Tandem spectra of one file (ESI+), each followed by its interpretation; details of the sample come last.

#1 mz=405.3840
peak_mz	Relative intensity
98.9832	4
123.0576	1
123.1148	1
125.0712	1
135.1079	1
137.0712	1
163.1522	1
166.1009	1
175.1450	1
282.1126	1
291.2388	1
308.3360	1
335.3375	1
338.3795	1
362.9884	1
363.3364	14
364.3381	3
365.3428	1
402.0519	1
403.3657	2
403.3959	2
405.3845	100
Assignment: Best ion formula, uncertain: C26H49N2O+. Another ion of the same compound would help confirm this. Estimated probability 0.53. Eluted at 547 s.
Annotated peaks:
- 125.0712 = C6H9N2O+
- 137.0712 = C7H9N2O+
- 363.3364 = C23H43N2O+ (loss of C3H6)
- 405.3845 = precursor

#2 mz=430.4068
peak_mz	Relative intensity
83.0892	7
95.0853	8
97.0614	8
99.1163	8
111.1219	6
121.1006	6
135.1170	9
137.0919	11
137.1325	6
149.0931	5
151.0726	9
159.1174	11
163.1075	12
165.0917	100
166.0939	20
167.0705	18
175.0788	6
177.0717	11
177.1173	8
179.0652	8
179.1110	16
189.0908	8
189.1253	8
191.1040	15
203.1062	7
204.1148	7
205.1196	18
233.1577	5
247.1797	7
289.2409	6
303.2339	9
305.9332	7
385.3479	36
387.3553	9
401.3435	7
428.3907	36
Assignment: Precursor loses C2H7N to 385.3479. Small ions: 167.0705 C9H11O3+, 163.1075 C6H15N2O3+, 137.1325 C10H17+, 135.1170 C10H15+, 121.1006 C9H13+, 99.1163 C7H15+, 95.0853 C7H11+. Eluted at 569 s.

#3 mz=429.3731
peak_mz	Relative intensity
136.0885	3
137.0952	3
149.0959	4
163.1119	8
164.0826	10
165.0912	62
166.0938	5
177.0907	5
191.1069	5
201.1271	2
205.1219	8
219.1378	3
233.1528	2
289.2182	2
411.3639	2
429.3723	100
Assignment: Ion C29H49O2+, likely [M+H]+ of C29H48O2; structure open. Class: Prenol lipids. Estimated probability 0.74. Eluted at 586 s.
Annotated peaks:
- 137.0952 = C9H13O+
- 149.0959 = C10H13O+
- 163.1119 = C11H15O+
- 164.0826 = C10H12O2+•
- 165.0912 = C10H13O2+
- 177.0907 = C11H13O2+
- 191.1069 = C12H15O2+
- 205.1219 = C13H17O2+
- 219.1378 = C14H19O2+
- 429.3723 = precursor
Chance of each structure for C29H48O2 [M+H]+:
- C=C(C)CCCC(C)CCCC(C)CCCC1(C)CCc2c(C)c(O)c(C)c(C)c2O1, p=30%
- C=C(C)C(CCC(C)CCCC(C)C)CCC1(C)CCc2c(C)c(O)c(C)c(C)c2O1, p=3%
- none of these, p=67%

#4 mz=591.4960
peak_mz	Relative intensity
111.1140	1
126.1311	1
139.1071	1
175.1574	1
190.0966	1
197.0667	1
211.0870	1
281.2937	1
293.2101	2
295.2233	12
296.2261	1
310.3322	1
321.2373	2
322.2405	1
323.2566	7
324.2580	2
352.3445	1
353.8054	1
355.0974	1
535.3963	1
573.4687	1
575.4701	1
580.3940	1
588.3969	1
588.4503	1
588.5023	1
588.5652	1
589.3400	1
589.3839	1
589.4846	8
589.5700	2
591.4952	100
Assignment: Best ion formula, uncertain: C35H68NaO5+. Estimated probability 0.68. Eluted at 590 s.
Annotated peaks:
- 293.2101 = C18H29O3+
- 295.2233 = C16H32NaO3+
- 591.4952 = precursor

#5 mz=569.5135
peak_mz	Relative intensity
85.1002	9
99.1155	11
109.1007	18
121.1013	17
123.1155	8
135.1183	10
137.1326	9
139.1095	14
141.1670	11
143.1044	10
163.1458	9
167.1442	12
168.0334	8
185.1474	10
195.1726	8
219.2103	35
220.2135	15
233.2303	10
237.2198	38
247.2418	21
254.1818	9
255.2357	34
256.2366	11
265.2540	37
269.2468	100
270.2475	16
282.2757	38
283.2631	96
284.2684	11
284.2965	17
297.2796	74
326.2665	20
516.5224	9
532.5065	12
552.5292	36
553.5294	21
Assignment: Ion formula C35H69O5+; adduct and structure open. A better scan would help confirm this. Eluted at 590 s.

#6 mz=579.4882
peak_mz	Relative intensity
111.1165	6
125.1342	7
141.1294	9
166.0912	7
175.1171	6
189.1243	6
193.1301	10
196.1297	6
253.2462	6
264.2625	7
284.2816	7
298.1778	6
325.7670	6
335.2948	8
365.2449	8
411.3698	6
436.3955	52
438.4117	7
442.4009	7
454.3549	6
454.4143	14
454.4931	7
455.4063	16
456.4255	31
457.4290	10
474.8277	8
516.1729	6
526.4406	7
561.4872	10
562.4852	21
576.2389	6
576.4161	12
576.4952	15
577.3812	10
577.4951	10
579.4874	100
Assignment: Best ion formula, uncertain: C38H63N2O2+. A better scan would help confirm this. Eluted at 612 s.

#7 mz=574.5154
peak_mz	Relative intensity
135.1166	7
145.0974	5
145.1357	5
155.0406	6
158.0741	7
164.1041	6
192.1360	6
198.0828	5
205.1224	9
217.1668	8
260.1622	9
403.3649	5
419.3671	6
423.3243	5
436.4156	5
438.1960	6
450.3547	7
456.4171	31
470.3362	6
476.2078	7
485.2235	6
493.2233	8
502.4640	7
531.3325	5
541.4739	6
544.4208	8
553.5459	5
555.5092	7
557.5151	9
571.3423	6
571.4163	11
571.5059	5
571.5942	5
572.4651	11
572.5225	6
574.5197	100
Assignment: Ion formula C35H69NNaO3+; adduct and structure open. Another ion of the same compound would help confirm this. Eluted at 612 s.

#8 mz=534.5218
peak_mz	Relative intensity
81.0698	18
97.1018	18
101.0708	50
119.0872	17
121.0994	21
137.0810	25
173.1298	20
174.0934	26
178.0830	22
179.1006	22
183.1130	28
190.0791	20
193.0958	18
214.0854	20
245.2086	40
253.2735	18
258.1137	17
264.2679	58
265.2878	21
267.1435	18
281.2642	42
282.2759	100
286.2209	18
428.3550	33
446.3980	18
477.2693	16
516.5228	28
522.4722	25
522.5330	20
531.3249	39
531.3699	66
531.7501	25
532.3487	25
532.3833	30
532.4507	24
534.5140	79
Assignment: Best ion formula, uncertain: C35H68NO2+. A better scan would help confirm this. Eluted at 614 s.

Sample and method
Source: Homo sapiens
Acquired on: maXis impact HD
Material: stool (fecal swab)
Method: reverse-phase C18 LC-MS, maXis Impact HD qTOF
Extract: 90% ethanol-water
Title: American Gut Phase 1 - Metabolomics
Keywords: human, stool, fecal, metabolome
